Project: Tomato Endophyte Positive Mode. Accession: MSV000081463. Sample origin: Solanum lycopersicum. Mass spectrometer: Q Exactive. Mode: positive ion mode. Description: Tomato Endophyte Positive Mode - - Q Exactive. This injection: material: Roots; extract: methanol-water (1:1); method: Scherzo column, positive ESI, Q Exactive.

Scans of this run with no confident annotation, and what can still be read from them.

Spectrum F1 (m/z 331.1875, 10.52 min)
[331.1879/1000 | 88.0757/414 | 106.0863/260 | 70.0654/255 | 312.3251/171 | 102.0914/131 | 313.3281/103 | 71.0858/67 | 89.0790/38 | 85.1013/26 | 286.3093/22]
By mass alone: 106.0863 C4H12NO2+, 102.0914 C5H12NO+, 88.0757 C4H10NO+, 71.0858 C5H11+, 70.0654 C4H8N+. Possible markers: 70.0654 (proline immonium). Formula: undetermined. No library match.

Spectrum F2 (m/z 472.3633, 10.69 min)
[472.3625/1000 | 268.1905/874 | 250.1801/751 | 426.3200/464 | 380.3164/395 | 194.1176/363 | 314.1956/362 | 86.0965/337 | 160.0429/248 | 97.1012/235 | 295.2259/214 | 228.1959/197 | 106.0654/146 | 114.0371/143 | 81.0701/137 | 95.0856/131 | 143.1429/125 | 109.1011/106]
Best ion formula, uncertain: C26H50NO6+. The call may need more than this one scan. (p = 0.59)

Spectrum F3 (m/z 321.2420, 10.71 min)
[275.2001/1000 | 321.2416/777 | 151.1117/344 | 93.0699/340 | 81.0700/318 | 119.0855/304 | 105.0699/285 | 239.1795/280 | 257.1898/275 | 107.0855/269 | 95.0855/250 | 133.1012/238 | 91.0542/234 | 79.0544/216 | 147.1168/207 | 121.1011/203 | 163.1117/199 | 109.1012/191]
Losses from the precursor: C2H6O to 275.2001. Fragment formulas: 275.2001 C18H27O2+, 151.1117 C10H15O+, 93.0699 C7H9+. A weak lead: FA 18:4;O ethyl ester, C20H32O3, [M+H]+. (p = 0.68)

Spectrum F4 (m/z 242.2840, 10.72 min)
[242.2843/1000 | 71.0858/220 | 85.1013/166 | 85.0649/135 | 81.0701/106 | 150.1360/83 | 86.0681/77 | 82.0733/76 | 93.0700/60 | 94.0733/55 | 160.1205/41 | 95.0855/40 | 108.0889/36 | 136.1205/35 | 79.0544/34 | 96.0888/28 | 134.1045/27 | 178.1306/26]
Ion formula C16H36N+; adduct and structure open.

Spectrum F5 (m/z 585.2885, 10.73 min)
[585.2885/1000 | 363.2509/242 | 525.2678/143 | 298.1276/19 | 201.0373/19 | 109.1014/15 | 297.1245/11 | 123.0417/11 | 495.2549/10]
Losses from the precursor: C2H4O2 to 525.2678. By mass alone: 109.1014 C8H13+. Formula: undetermined. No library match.

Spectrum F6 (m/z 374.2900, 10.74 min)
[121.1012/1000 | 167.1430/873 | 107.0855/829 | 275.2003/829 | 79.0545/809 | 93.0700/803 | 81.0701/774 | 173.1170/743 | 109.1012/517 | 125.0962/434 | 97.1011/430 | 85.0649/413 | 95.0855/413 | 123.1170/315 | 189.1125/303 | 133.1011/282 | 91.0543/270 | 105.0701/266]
Likely formula C20H36O5 ([M+NH4]+, ion C20H40NO5+). (p = 0.86)

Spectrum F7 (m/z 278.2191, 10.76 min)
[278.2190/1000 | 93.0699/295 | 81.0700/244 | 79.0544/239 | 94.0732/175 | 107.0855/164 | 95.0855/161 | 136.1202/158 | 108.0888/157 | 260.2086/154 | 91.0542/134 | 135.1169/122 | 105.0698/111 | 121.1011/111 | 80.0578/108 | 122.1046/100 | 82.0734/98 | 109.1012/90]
Losses from the precursor: H2O to 260.2086. Ion formula C18H29O2+; adduct and structure open. The selected precursor is its M+1 isotope peak. (p = 0.98)

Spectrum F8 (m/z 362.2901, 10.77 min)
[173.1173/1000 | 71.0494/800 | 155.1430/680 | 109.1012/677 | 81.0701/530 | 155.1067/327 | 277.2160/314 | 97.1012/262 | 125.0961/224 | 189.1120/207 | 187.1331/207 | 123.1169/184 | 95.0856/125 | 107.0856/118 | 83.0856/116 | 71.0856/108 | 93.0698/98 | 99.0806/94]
Fragment formulas: 173.1173 C9H17O3+, 155.1430 C10H19O+, 155.1067 C9H15O2+, 109.1012 C8H13+, 81.0701 C6H9+, 71.0494 C4H7O+. A weak lead: FA 19:1;O3, C19H36O5, [M+NH4]+. (p = 0.64)

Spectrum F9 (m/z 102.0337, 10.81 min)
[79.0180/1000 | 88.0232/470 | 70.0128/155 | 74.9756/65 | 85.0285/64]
Formula: undetermined. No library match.

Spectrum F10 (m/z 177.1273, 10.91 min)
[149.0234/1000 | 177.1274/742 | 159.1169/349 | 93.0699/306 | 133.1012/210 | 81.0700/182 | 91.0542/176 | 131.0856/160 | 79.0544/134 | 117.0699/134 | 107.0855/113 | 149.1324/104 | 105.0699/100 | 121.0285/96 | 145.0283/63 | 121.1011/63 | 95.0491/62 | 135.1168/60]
Losses from the precursor: H2O to 159.1169, CO to 149.1324, C2H6O to 131.0856. Peaks explained: 159.1169 C12H15+, 133.1012 C10H13+, 93.0699 C7H9+. Ion formula C12H17O+; adduct and structure open. (p = 1.00)

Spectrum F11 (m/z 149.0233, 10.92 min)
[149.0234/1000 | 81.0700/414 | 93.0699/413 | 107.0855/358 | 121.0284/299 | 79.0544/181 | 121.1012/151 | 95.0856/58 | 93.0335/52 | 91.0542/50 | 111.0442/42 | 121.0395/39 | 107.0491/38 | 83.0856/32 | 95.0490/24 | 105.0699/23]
Losses from the precursor: CO to 121.0284. Main product ions: 121.0284 C7H5O2+, 93.0335 C6H5O+. Ion formula C8H5O3+; adduct and structure open.

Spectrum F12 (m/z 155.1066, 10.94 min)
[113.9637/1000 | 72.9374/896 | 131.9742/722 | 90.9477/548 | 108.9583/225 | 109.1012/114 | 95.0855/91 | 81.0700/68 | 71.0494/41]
Losses from the precursor: CH2O2 to 109.1012. Main product ions: 109.1012 C8H13+, 95.0855 C7H11+, 81.0700 C6H9+, 71.0494 C4H7O+. Likely formula C9H14O2 ([M+H]+, ion C9H15O2+). Much of the strong signal is not assigned to this ion.

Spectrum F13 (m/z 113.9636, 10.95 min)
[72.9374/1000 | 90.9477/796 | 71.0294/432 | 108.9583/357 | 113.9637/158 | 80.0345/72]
Likely iron adduct ion: FeC2H4NO+. (p = 0.97)

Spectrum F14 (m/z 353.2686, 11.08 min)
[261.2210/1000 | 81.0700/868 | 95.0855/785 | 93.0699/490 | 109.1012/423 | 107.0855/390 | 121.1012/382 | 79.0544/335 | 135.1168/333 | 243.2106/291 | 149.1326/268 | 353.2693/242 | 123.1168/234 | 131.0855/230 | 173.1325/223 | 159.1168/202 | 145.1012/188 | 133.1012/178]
Fragments: 261.2210 C18H29O+, 81.0700 C6H9+. A weak lead: MG 18:3, C21H36O4, [M+H]+. (p = 0.57)

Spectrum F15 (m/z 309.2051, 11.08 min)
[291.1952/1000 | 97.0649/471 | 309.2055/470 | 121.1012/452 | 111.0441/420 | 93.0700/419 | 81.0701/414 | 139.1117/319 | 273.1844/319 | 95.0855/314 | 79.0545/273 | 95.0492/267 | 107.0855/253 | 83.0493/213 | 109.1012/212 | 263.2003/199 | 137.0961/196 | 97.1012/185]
Losses from the precursor: H2O to 291.1952, 2 H2O to 273.1844, CH2O2 to 263.2003. Fragment formulas: 291.1952 C18H27O3+, 121.1012 C9H13+, 111.0441 C6H7O2+, 97.0649 C6H9O+, 93.0700 C7H9+, 81.0701 C6H9+. A weak lead: FA 18:4;O2, C18H28O4, [M+H]+. (p = 0.55)
